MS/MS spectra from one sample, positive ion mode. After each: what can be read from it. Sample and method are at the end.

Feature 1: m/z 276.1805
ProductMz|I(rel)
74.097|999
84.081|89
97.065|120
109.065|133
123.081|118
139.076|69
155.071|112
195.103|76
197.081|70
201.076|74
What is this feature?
Best ion formula, uncertain: C13H26NO5+. This scan alone may not settle the call. Estimated probability 0.69. tR 1.1 min.
Annotated peaks: 74.097: C4H12N+ | 84.081: C5H10N+ | 97.065: C6H9O+ | 109.065: C7H9O+ | 139.076: C8H11O2+ | 195.103: C11H15O3+ (C2H11NO2 lost)

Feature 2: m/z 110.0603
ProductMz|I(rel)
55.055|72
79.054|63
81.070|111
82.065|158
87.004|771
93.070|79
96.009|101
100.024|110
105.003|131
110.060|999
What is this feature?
The ion is C6H8NO+. This scan alone may not settle the call. Much of the strong signal is not assigned to this ion. tR 1.1 min.

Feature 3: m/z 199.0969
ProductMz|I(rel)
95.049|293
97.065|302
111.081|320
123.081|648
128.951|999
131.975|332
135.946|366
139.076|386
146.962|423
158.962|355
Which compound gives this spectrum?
The ion is C10H15O4+. This scan alone may not settle the call. Much of the strong signal is not assigned to this ion. tR 1.1 min.

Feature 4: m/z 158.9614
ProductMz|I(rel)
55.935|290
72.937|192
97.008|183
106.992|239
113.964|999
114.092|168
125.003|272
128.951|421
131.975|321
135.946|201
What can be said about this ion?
Reads as inorganic or metal-containing ion. Estimated probability 0.80. tR 1.1 min.

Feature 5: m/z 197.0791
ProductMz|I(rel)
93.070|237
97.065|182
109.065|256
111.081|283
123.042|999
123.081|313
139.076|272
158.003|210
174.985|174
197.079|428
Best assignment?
Best ion formula, uncertain: C8H14NaO4+. The call may need more than this one scan. Estimated probability 0.72. tR 1.1 min.
Annotated peaks: 93.070: C7H9+ | 97.065: C6H9O+ | 109.065: C7H9O+ (CH5NaO3 lost) | 111.081: C7H11O+ (CH3NaO3 lost) | 123.042: C5H8NaO2+ (C3H6O2 lost) | 139.076: C8H11O2+ (H3NaO2 lost) | 197.079: C8H14NaO4+ (precursor)

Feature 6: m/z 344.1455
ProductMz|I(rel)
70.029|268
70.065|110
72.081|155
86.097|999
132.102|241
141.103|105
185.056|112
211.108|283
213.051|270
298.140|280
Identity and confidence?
Ion C14H22N3O7+, likely [M+H]+ of C14H21N3O7; structure open. Likely class: Carboxylic acids and derivatives. Estimated probability 0.83. tR 1.1 min.
Annotated peaks: 70.029: C3H4NO+ | 70.065: C4H8N+ | 72.081: C4H10N+ | 86.097: C5H12N+ | 132.102: C6H14NO2+ | 141.103: C7H13N2O+ | 185.056: C7H9N2O4+ | 211.108: C10H15N2O3+ | 213.051: C8H9N2O5+ | 298.140: C13H20N3O5+ (CH2O2 lost)

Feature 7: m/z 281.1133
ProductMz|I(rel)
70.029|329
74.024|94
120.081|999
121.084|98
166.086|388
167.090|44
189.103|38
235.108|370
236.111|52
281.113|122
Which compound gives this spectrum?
[M+H]+ of C13H16N2O5; best candidate, uncertain: beta-aspartyl-phenylalanine, NC(CC(=O)NC(Cc1ccccc1)C(=O)O)C(=O)O. Estimated probability 0.62. tR 1.2 min.
Annotated peaks: 70.029: C3H4NO+ | 74.024: C2H4NO2+ | 120.081: C8H10N+ | 166.086: C9H12NO2+ | 235.108: C12H15N2O3+ (CH2O2 lost) | 281.113: C13H17N2O5+ (precursor)
Chance of each structure for C13H16N2O5 [M+H]+: 62% beta-aspartyl-phenylalanine, NC(CC(=O)NC(Cc1ccccc1)C(=O)O)C(=O)O | 5% Asp-Phe, NC(CC(=O)O)C(=O)NC(Cc1ccccc1)C(=O)O | 33% other

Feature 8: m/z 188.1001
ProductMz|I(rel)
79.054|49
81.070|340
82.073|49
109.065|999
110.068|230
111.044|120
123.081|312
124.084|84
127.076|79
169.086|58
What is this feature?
Ion C9H15O4+, likely [M+H]+ of C9H14O4; structure open. What was isolated is the M+1 isotope of that ion. Estimated probability 0.83. tR 1.2 min.

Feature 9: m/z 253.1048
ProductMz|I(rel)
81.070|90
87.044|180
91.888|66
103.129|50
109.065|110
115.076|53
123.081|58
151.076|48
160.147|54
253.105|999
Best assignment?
Ion C11H18NaO5+, likely [M+Na]+ of C11H18O5; structure open. This ion alone may not settle the call. Estimated probability 0.82. tR 1.2 min.
Annotated peaks: 81.070: C6H9+ | 87.044: C4H7O2+ | 109.065: C7H9O+ | 115.076: C6H11O2+ | 151.076: C9H11O2+ | 253.105: C11H18NaO5+ (precursor)

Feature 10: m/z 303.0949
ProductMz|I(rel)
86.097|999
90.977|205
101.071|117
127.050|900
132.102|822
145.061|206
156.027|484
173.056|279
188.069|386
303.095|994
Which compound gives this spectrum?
Tentatively Asp-Phe, NC(CC(=O)O)C(=O)NC(Cc1ccccc1)C(=O)O or a related isomer (C13H16N2O5, [M+Na]+). Likely class: Carboxylic acids and derivatives. Estimated probability 0.64. tR 1.2 min.
Annotated peaks: 86.097: C5H12N+ | 101.071: C4H9N2O+ | 127.050: C5H7N2O2+ | 145.061: C5H9N2O3+ | 156.027: C4H7NNaO4+ | 173.056: C6H9N2O4+ | 188.069: C9H11NNaO2+ | 303.095: C13H16N2NaO5+ (precursor)
Chance of each structure for C13H16N2O5 [M+Na]+: 64% Asp-Phe, NC(CC(=O)O)C(=O)NC(Cc1ccccc1)C(=O)O | 4% H-phe-asp-oh, NC(Cc1ccccc1)C(=O)NC(CC(=O)O)C(=O)O | 32% other

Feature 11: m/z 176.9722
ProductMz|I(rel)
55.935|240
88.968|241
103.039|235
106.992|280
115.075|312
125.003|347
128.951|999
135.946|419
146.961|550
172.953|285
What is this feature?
Reads as inorganic or metal-containing ion. Estimated probability 0.80. tR 1.2 min.

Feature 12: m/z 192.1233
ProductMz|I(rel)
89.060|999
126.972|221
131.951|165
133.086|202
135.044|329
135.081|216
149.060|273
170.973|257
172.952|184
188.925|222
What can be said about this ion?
Best ion formula, uncertain: C8H18NO4+. Much of the strong signal is not assigned to this ion. tR 1.2 min.

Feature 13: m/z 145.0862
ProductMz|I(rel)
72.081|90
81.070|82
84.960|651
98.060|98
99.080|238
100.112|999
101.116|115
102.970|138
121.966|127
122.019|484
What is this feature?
Ion C7H13O3+, likely [M+H]+ of C7H12O3; structure open. Much of the strong signal is not assigned to this ion. tR 1.2 min.

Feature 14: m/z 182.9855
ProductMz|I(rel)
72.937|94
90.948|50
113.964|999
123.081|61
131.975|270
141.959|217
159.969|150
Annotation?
Reads as inorganic or metal-containing ion. Estimated probability 0.80. tR 1.2 min.

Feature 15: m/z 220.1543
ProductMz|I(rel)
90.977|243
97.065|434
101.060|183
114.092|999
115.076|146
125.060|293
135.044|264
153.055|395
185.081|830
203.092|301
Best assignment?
Best ion formula, uncertain: C10H22NO4+. Estimated probability 0.87. tR 1.2 min.
Annotated peaks: 97.065: C6H9O+ | 101.060: C5H9O2+ | 114.092: C6H12NO+ | 115.076: C6H11O2+ | 125.060: C7H9O2+ (C3H13NO2 lost)

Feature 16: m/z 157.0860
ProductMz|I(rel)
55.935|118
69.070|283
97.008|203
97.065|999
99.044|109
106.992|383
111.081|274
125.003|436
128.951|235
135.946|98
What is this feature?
Ion C8H13O3+, likely [M+H]+ of C8H12O3; structure open. Estimated probability 0.75. tR 1.2 min.
Annotated peaks: 69.070: C5H9+ (C3H4O3 lost) | 97.065: C6H9O+ (C2H4O2 lost) | 99.044: C5H7O2+ (C3H6O lost) | 111.081: C7H11O+ (CH2O2 lost)

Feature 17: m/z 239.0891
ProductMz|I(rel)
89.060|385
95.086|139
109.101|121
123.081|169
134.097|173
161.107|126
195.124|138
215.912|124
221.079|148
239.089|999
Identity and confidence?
Best ion formula, uncertain: C10H16NaO5+. Estimated probability 0.54. tR 1.2 min.
Annotated peaks: 89.060: C4H9O2+ | 95.086: C7H11+ | 109.101: C8H13+ | 221.079: C10H14NaO4+ (H2O lost) | 239.089: C10H16NaO5+ (precursor)
Chance of each structure for C10H16O5 [M+Na]+: 13% diethyl 2,2-dimethyl-3-oxobutanedioate, CCOC(=O)C(=O)C(C)(C)C(=O)OCC | 87% other

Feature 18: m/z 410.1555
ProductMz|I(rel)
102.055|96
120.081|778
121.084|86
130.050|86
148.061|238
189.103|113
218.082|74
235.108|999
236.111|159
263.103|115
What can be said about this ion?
Tentatively Asp-Phe-Glu, NC(CC(=O)O)C(=O)NC(Cc1ccccc1)C(=O)NC(CCC(=O)O)C(=O)O or a related isomer (C18H23N3O8, [M+H]+). Estimated probability 0.62. tR 1.2 min.
Annotated peaks: 102.055: C4H8NO2+ | 120.081: C8H10N+ | 130.050: C5H8NO3+ | 148.061: C5H10NO4+ | 189.103: C11H13N2O+ | 218.082: C12H12NO3+ | 235.108: C12H15N2O3+ | 263.103: C13H15N2O4+
Chance of each structure for C18H23N3O8 [M+H]+: 62% Asp-Phe-Glu, NC(CC(=O)O)C(=O)NC(Cc1ccccc1)C(=O)NC(CCC(=O)O)C(=O)O | 8% Phe-Asp-Glu, NC(Cc1ccccc1)C(=O)NC(CC(=O)O)C(=O)NC(CCC(=O)O)C(=O)O | 30% other

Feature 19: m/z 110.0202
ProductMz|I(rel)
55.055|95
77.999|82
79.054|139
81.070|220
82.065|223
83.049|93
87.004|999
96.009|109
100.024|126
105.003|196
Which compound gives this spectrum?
Probably not a sample metabolite as such: magnesium adduct ion, MgC2H4N3O+. Estimated probability 0.91. tR 1.3 min.

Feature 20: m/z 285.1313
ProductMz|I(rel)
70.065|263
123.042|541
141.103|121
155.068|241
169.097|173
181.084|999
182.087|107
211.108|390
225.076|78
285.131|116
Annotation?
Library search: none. Formula: undetermined. Small ions: 141.103 C7H13N2O+, 70.065 C4H8N+. Often a marker: 70.065 (proline immonium); isomers are possible. tR 1.3 min.

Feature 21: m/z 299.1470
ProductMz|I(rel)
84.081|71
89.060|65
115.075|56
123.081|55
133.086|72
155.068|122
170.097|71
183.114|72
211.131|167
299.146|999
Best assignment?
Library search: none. Formula: undetermined. Small ions: 170.097 C12H12N+, 133.086 C6H13O3+, 89.060 C4H9O2+, 84.081 C5H10N+. Often a marker: 133.086 (polyethylene glycol unit), 89.060 (polyethylene glycol unit), 84.081 (lysine or pipecolate immonium); isomers are possible. tR 1.3 min.

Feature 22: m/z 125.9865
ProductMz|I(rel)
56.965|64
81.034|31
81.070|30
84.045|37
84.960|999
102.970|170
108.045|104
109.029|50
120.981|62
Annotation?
Probably not a sample metabolite as such: calcium adduct ion, CaC3H4NO2+. Estimated probability 0.65. tR 1.3 min.

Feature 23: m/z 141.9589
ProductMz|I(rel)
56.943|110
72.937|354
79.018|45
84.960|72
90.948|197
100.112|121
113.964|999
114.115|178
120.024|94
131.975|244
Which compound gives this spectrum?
Reads as inorganic or metal-containing ion. Estimated probability 0.80. tR 1.4 min.

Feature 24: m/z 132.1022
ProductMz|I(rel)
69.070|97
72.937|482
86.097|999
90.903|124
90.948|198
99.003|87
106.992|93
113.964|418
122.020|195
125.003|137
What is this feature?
Ion C6H14NO2+, likely [M+H]+ of C6H13NO2; structure open. Much of the strong signal is not assigned to this ion. tR 1.5 min.

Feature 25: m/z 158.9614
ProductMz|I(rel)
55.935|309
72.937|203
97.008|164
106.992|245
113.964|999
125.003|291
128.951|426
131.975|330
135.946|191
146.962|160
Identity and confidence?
Reads as inorganic or metal-containing ion. Estimated probability 0.80. tR 1.5 min.

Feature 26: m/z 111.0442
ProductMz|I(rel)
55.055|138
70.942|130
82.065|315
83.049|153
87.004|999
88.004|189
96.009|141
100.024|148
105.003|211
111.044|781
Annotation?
Ion C6H7O2+, likely [M+H]+ of C6H6O2; structure open. tR 1.5 min.

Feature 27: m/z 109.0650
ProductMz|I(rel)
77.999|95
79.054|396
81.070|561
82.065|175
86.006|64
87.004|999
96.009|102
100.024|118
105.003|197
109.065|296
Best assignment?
The ion is C7H9O+. This ion alone may not settle the call. Much of the strong signal is not assigned to this ion. tR 1.5 min.

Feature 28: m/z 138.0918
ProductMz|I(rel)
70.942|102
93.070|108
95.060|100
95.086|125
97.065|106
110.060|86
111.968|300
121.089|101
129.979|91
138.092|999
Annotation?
Best ion formula, uncertain: C8H12NO+. The call may need more than this one scan. tR 1.5 min.

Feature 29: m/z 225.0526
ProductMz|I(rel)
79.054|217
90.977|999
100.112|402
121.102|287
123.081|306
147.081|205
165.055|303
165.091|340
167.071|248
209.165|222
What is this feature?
The ion is C9H14KO4+. This ion alone may not settle the call. tR 1.6 min.

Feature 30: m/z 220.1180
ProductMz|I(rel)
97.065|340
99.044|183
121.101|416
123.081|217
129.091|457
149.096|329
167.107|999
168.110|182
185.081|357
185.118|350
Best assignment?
Ion C9H18NO5+, likely [M+NH4]+ of C9H14O5; structure open. Estimated probability 0.94. tR 1.6 min.
Annotated peaks: 97.065: C6H9O+ | 99.044: C5H7O2+ | 129.091: C7H13O2+ (C2H5NO3 lost) | 185.081: C9H13O4+ (H2O + NH3 lost)

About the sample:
Organism or sample type: Mus musculus
Acquired on: Q Exactive
Study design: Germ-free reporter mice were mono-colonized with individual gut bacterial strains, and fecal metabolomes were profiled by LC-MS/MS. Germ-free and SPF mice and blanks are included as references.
Treatment: mono-colonized with Collinsella aerofaciens
Material: feces
Study: Mono-Colonized GF Reporter Mice
Tags: Germ-free, Mouse
Repository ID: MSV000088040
